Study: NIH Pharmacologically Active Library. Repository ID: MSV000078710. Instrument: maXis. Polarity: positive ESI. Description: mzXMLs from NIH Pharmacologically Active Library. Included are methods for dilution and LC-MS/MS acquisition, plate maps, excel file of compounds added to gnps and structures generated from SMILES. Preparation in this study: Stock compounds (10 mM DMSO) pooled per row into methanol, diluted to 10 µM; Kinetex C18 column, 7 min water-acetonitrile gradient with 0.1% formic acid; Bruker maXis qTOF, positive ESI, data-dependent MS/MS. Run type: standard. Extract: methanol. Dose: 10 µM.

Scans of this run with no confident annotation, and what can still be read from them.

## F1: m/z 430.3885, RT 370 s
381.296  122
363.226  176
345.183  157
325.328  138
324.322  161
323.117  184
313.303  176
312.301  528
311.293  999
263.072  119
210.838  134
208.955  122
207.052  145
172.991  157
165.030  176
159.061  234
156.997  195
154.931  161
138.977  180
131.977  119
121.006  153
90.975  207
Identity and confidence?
Ion formula probably C25H52NO4+. Some main peaks are unassigned, so the spectrum may be mixed.

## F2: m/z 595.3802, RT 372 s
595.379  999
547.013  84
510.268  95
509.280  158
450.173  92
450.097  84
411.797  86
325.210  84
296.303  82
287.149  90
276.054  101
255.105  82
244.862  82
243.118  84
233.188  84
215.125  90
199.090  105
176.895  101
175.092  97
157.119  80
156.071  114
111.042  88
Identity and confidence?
Ion formula probably C33H55O9+. A better scan would help confirm this.

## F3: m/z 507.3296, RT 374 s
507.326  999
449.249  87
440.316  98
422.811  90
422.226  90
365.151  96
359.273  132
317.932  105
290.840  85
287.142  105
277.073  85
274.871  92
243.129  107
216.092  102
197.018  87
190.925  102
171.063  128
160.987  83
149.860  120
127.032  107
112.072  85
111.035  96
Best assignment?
Ion formula probably C29H47O7+. A better scan would help confirm this.

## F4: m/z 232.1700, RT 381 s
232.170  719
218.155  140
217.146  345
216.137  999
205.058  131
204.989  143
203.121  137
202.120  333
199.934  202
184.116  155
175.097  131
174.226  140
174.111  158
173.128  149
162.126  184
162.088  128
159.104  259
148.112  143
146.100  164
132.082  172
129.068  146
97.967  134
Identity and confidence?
Ion formula probably C15H22NO+.
Fragment ions: 232.170 C15H22NO+ precursor | 218.155 C14H20NO+ | 216.137 C14H18NO+ | 202.120 C13H16NO+ | 162.126 C11H16N+ | 148.112 C10H14N+ | 132.082 C9H10N+ | 129.068 C10H9+

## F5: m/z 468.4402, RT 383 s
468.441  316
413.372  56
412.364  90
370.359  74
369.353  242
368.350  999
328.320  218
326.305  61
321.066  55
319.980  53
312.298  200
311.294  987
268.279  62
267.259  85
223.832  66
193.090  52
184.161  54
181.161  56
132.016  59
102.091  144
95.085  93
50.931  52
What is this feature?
[M+H]+ of C29H57NO3; probably CCCCCCCCCCCCCCCCCC(=O)OCCN1C(C)(C)CC(O)CC1(C)C or a near isomer.
Fragment ions: 468.441 C29H58NO3+ precursor | 368.350 C23H46NO2+ | 328.320 C20H42NO2+ | 326.305 C20H40NO2+ | 311.294 C20H39O2+ | 102.091 C5H12NO+ | 95.085 C7H11+
Possible structures for C29H57NO3 [M+H]+ (probability): CCCCCCCCCCCCCCCCCC(=O)OCCN1C(C)(C)CC(O)CC1(C)C 0.72 | something else 0.28

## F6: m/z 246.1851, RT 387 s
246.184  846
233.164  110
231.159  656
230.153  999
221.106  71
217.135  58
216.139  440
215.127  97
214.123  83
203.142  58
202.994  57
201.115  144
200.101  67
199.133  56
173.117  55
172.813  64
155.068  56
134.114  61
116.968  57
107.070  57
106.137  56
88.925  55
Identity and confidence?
Ion formula probably C16H24NO+. A better scan would help confirm this.
Fragment ions: 246.184 C16H24NO+ precursor | 230.153 C15H20NO+ | 216.139 C14H18NO+ | 203.142 C14H19O+

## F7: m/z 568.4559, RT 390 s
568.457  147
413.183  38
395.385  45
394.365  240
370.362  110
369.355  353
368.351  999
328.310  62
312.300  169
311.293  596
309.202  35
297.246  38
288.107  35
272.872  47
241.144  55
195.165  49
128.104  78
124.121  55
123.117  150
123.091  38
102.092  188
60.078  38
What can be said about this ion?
Ion C33H62NO6+, likely [M+H]+ of C33H61NO6; structure open.
Fragment ions: 568.457 C33H62NO6+ precursor | 395.385 C26H51O2+ | 394.365 C25H48NO2+ | 368.351 C23H46NO2+ | 311.293 C20H39O2+ | 241.144 C13H21O4+ | 123.117 C9H15+ | 102.092 C5H12NO+
Possible structures for C33H61NO6 [M+H]+ (probability): CCCCCCCCCCCCCCCCCC(=O)OCCN1C(C)(C)CC(OC(=O)CCC(=O)O)CC1(C)C (in silico) 0.21 | something else 0.79

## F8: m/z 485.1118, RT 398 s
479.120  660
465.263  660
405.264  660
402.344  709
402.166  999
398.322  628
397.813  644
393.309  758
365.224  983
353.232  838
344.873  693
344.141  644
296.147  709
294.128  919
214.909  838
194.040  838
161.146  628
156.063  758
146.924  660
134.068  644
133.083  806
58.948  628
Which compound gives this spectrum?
Ion formula probably C23H21F3N2NaO3S+. Another ion of the same compound would help confirm this. Some main peaks are unassigned, so the spectrum may be mixed.

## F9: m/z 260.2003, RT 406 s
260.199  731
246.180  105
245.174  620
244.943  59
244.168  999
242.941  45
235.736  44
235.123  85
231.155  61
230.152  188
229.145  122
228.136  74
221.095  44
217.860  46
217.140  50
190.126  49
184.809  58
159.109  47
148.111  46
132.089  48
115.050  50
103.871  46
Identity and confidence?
Ion formula probably C17H26NO+. A better scan would help confirm this.
Fragment ions: 260.199 C17H26NO+ precursor | 244.168 C16H22NO+ | 230.152 C15H20NO+ | 148.111 C10H14N+

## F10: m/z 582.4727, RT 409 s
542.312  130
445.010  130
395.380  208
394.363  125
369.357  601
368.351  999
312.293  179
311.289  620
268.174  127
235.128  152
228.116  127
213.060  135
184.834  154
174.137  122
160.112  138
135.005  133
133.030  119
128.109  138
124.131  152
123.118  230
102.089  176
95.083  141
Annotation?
Ion formula probably C34H64NO6+. A better scan would help confirm this.

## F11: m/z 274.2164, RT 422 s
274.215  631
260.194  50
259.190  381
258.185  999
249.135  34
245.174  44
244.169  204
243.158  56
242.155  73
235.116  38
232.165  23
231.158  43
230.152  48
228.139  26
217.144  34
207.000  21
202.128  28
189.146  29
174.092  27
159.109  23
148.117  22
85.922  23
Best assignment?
Ion C18H28NO+, likely [M+H]+ of C18H27NO; structure open. A better scan would help confirm this.
Fragment ions: 274.215 C18H28NO+ precursor | 258.185 C17H24NO+ | 244.169 C16H22NO+ | 230.152 C15H20NO+
Possible structures for C18H27NO [M+H]+ (probability): 5,7-ditert-butyl-2-propan-2-yl-1,3-benzoxazole, CC(C)c1nc2cc(C(C)(C)C)cc(C(C)(C)C)c2o1 0.25 | CC(C)(C)c1cc(C2=NCCC2)cc(C(C)(C)C)c1O (in silico) 0.12 | 4,7-ditert-butyl-5-propan-2-ylfuro[2,3-c]pyridine, CC(C)c1nc(C(C)(C)C)c2occc2c1C(C)(C)C 0.03 | something else 0.60

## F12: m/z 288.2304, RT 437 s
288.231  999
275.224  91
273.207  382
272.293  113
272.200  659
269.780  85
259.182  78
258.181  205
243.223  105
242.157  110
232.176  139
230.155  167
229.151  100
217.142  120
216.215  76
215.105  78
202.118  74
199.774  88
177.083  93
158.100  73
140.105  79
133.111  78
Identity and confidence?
Ion formula probably C19H30NO+. A better scan would help confirm this.
Fragment ions: 288.231 C19H30NO+ precursor | 272.200 C18H26NO+ | 258.181 C17H24NO+ | 230.155 C15H20NO+ | 140.105 C8H14NO+

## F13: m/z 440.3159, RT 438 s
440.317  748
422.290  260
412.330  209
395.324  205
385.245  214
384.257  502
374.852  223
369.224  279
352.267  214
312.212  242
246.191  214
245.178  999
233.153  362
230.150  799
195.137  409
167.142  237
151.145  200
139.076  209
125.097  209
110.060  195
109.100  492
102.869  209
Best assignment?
Ion formula probably C28H42NO3+. A better scan would help confirm this. Some main peaks are unassigned, so the spectrum may be mixed.

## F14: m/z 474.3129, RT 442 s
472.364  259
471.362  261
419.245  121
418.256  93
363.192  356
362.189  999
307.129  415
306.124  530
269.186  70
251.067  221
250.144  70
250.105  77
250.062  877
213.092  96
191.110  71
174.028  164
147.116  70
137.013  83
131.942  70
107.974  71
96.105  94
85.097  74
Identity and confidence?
Ion formula probably C28H45NO3P+. A better scan would help confirm this.
Fragment ions: 362.189 C20H29NO3P+ | 306.124 C16H21NO3P+ | 147.116 C11H15+
Possible structures for C28H44NO3P [M+H]+ (probability): CC(C)(C)c1ccc(OP(N)(=O)Oc2ccc(C(C)(C)C)cc2C(C)(C)C)c(C(C)(C)C)c1 (in silico) 0.11 | something else 0.89

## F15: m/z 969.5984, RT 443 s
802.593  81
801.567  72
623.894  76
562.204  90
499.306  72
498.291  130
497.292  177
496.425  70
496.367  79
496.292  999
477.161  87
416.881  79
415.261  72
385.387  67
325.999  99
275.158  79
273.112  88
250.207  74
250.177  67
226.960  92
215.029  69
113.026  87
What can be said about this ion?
Ion formula probably C56H88N2NaO6P2+. Another ion of the same compound would help confirm this.

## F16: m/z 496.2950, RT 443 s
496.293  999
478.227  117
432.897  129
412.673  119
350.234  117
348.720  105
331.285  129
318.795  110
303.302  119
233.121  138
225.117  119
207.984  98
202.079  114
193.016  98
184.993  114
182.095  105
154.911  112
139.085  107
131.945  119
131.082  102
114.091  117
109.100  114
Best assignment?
Ion formula probably C28H44NNaO3P+. Another ion of the same compound would help confirm this.

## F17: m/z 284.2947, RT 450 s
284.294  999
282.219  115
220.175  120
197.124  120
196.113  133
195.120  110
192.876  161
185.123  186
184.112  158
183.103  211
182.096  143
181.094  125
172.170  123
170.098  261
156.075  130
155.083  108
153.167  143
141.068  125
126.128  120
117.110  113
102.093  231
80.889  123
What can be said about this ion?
Ion formula probably C18H38NO+. Some main peaks are unassigned, so the spectrum may be mixed.

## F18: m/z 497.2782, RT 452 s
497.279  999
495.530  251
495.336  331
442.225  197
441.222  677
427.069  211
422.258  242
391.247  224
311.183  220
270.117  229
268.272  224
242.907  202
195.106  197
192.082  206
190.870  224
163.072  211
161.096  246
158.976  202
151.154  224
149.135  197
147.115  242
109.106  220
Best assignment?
Ion formula probably C28H43NaO4P+. Another ion of the same compound would help confirm this. Some main peaks are unassigned, so the spectrum may be mixed.

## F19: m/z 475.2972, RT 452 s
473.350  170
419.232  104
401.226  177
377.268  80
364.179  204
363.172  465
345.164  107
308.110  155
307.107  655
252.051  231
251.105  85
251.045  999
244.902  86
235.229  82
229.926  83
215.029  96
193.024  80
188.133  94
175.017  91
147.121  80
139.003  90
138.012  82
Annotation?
Ion formula probably C28H44O4P+.
Fragment ions: 419.232 C24H36O4P+ | 401.226 C24H34O3P+ | 363.172 C20H28O4P+ | 345.164 C20H26O3P+ | 307.107 C16H20O4P+ | 251.045 C12H12O4P+
Possible structures for C28H43O4P [M+H]+ (probability): CC(C)(C)CC(C)(C)c1ccc(OP(=O)(O)Oc2ccc(C(C)(C)CC(C)(C)C)cc2)cc1 0.29 | bis(4-tert-butylphenyl) 2-ethylhexyl phosphate, CCCCC(CC)COP(=O)(Oc1ccc(C(C)(C)C)cc1)Oc1ccc(C(C)(C)C)cc1 0.10 | bis(2,4-ditert-butylphenyl) hydrogen phosphate, CC(C)(C)c1ccc(OP(=O)(O)Oc2ccc(C(C)(C)C)cc2C(C)(C)C)c(C(C)(C)C)c1 0.06 | something else 0.55

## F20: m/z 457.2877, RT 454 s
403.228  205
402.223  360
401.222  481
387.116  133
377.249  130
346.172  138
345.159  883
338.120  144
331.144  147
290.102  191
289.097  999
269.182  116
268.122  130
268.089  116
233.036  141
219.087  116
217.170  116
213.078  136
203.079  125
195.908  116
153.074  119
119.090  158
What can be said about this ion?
Ion formula probably C28H42O3P+. Another ion of the same compound would help confirm this. Some main peaks are unassigned, so the spectrum may be mixed.

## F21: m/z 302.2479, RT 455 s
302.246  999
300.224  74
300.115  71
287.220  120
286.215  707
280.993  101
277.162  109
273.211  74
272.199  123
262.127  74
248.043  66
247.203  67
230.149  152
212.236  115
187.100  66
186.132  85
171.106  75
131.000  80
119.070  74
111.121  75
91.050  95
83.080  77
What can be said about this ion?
Ion formula probably C20H32NO+. A better scan would help confirm this.

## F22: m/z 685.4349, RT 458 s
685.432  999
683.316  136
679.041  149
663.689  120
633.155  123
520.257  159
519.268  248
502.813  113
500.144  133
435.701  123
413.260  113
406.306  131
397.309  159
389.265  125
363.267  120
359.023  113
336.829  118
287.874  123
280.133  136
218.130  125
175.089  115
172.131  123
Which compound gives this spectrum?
Ion formula C42H63NaO4P+; adduct and structure open. Another ion of the same compound would help confirm this.
